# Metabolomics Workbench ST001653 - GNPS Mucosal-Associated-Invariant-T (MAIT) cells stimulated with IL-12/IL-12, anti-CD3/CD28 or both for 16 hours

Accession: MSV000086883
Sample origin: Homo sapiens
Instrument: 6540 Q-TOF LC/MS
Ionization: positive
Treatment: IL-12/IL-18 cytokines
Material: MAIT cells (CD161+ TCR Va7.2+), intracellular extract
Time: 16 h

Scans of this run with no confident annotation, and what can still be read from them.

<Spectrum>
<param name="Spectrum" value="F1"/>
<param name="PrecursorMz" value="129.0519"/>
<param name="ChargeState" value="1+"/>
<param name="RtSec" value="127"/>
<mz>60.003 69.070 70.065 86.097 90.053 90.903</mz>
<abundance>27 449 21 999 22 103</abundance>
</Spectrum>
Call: No annotation.

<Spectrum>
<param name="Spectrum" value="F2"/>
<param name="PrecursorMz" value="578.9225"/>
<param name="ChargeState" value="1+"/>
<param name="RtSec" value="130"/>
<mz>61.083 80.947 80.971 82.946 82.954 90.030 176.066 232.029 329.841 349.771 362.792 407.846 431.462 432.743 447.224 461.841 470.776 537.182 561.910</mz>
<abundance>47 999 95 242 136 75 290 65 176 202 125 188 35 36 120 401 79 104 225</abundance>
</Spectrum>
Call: Likely inorganic or metal-containing ion. (p = 0.65)

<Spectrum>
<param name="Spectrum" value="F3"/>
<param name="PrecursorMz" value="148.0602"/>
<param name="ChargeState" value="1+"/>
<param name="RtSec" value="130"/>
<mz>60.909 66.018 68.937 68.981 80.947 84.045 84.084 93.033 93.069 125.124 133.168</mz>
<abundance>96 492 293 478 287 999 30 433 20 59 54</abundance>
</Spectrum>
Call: C5H10NO4+; most likely C5H9NO4 as [M+H]+. No structure assigned. Class: Carboxylic acids and derivatives. (p = 0.85).
Fragment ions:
84.045: C4H6NO+ (CH2O2 + H2O lost)
Chance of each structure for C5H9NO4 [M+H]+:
0.44 glutamic acid, NC(CCC(=O)O)C(=O)O
0.05 4-Hydroxyglutamate semialdehyde, NC(CC(O)C=O)C(=O)O
0.51 none of these

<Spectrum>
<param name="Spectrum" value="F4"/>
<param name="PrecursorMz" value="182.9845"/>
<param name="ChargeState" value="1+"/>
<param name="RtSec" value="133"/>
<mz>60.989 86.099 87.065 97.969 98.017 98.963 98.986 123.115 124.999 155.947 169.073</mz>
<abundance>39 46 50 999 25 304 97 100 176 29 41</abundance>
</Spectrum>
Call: Likely inorganic or metal-containing ion. This scan alone may not settle the call. (p = 0.78)

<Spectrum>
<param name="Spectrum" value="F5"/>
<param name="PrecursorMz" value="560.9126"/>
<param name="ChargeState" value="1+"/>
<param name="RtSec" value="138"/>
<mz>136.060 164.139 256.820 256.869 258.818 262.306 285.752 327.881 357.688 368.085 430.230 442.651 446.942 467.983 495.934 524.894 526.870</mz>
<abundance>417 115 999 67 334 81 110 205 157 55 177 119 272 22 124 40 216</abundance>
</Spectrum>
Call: Likely inorganic or metal-containing ion. (p = 0.65)

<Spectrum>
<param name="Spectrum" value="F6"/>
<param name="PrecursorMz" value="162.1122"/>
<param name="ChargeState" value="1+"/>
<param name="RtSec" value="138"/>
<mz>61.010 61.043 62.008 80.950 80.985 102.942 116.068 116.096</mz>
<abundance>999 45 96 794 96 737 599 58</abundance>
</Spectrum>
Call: Ion formula probably C7H16NO3+. Much of the strong signal is not assigned to this ion.

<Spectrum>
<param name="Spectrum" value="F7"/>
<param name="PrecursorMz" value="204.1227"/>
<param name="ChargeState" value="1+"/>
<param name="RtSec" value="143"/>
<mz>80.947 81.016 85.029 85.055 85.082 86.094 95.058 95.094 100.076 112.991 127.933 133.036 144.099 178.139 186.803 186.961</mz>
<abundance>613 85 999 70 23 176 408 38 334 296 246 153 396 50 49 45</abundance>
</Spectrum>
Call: The ion is C9H18NO4+.

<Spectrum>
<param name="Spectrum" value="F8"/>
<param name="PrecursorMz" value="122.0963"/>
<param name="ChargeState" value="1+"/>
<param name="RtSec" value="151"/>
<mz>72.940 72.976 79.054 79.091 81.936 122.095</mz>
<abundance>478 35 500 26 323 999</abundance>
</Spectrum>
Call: The ion is C8H12N+.

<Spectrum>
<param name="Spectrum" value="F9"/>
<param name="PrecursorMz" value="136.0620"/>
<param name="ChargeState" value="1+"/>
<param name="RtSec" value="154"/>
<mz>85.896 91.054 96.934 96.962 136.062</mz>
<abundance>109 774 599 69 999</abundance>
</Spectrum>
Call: Ion formula probably C5H6N5+. This scan alone may not settle the call.

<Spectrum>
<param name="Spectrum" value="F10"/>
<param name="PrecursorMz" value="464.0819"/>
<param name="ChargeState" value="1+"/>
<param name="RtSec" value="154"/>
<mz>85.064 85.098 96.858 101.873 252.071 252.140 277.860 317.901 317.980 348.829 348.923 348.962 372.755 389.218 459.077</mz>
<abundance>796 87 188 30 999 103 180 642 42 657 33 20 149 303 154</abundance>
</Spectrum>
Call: Likely N(6)-(1,2-dicarboxyethyl)-AMP, O=C(O)CC(Nc1ncnc2c1ncn2C1OC(COP(=O)(O)O)C(O)C1O)C(=O)O (C14H18N5O11P, [M+H]+). Much of the strong signal is not assigned to this ion.

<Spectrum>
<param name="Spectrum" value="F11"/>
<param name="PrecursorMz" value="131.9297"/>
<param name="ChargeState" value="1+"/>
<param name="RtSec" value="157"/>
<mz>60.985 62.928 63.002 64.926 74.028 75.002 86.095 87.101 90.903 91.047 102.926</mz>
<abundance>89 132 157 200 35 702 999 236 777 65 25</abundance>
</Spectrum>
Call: Likely inorganic or metal-containing ion. This scan alone may not settle the call. (p = 0.76)

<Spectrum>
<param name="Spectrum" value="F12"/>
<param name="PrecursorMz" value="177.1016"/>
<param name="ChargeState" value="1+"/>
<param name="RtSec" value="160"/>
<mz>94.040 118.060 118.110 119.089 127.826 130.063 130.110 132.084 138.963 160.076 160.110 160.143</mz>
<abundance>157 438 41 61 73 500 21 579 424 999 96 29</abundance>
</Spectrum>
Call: C10H13N2O+; most likely C10H12N2O as [M+H]+. No structure assigned. Much of the strong signal is not assigned to this ion.

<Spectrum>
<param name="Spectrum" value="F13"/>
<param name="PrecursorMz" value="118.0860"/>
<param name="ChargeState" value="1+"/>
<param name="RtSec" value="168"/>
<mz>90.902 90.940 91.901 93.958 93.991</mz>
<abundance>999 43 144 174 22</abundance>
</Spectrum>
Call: Ion formula probably C5H12NO2+. Much of the strong signal is not assigned to this ion.

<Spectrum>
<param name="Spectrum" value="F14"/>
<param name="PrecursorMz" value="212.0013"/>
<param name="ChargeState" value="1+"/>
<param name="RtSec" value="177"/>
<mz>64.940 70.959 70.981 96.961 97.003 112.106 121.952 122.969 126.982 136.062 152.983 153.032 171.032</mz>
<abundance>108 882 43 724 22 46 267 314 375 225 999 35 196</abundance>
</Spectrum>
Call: Likely inorganic or metal-containing ion. (p = 0.65)

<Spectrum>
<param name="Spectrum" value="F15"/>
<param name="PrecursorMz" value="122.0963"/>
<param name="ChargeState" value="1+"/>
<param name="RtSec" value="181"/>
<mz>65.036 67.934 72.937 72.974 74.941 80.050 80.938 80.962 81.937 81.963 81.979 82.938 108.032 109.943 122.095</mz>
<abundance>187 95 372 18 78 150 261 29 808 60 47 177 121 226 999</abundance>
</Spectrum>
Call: C8H12N+; most likely C8H11N as [M+H]+. No structure assigned. Much of the strong signal is not assigned to this ion.

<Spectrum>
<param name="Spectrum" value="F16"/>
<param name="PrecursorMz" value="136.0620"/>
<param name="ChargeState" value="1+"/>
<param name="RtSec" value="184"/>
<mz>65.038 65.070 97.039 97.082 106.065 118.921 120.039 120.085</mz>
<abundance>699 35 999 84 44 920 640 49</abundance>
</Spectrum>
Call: Ion formula probably C5H6N5+. This scan alone may not settle the call.
